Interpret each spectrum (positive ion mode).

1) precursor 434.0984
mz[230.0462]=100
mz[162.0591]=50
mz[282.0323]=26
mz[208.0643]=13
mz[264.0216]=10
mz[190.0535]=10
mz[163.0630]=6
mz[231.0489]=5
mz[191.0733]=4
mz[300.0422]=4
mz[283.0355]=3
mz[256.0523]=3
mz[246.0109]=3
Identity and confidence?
Tentative formulas, best first: C15H21N3O10P+ (score 0.37, explains 96%). tR 2.9 min.

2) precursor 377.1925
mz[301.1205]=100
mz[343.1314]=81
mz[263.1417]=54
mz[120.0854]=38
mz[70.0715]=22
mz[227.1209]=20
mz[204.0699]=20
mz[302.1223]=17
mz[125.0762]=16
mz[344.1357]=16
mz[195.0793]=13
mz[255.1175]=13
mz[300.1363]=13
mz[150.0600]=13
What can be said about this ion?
Ion formula probably C16H29N2O8+. This scan alone may not settle the call. Much of the strong signal is not assigned to this ion. tR 3.1 min.

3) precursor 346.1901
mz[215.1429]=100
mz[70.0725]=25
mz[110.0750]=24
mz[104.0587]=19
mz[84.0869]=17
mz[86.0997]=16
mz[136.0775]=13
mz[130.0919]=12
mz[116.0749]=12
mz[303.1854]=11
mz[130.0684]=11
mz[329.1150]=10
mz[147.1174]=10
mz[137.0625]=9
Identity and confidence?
Neutral losses: HNCO to 303.1854. Fragments with one fitting formula: 136.0775 C8H10NO+. tR 3.0 min.

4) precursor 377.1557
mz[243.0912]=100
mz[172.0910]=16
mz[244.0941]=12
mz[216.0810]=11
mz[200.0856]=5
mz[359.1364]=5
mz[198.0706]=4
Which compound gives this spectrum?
Tentative formulas, best first: C19H25N2O4S+ (score 0.22, explains 85%). tR 3.3 min.

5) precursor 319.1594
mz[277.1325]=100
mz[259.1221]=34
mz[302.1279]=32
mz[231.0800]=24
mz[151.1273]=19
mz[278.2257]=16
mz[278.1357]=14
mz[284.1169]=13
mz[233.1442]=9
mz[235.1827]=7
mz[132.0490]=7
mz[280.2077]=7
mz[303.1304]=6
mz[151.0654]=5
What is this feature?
Reads as metal adduct ion. tR 3.0 min.

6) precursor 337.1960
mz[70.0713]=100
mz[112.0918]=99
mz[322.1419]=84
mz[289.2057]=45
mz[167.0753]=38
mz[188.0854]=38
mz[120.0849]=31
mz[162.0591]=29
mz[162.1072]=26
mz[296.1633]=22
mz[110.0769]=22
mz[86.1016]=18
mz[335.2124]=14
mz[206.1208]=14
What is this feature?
Likely calcium adduct ion: CaC14H35NO3S+. tR 3.1 min.

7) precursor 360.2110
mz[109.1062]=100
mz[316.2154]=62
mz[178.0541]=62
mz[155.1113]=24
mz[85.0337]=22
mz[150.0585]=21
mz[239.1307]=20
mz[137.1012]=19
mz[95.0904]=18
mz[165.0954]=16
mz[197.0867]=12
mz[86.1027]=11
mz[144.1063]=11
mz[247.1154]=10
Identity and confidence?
Ion formula probably C16H30N3O6+. This scan alone may not settle the call. Much of the strong signal is not assigned to this ion. tR 3.2 min.

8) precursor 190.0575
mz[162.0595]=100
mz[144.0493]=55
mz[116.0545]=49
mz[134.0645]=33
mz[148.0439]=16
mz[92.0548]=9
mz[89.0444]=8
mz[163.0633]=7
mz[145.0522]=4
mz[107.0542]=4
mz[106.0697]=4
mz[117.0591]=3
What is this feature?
Likely aluminium adduct ion: AlC10H11O2+. tR 2.9 min.

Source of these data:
Sample origin: Mus musculus
MS platform: impact
Preparation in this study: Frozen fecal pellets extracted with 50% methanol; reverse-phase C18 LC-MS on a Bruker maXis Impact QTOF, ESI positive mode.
Health: healthy
Infection phase: post
Latitude and longitude as deposited: 32.84 N, 117.26 W
Extract: 50% methanol
Method: LC-MS C18 positive ESI, maXis Impact
Treatment: uninfected control
Material: feces
Time: day 10 post-infection
Accession: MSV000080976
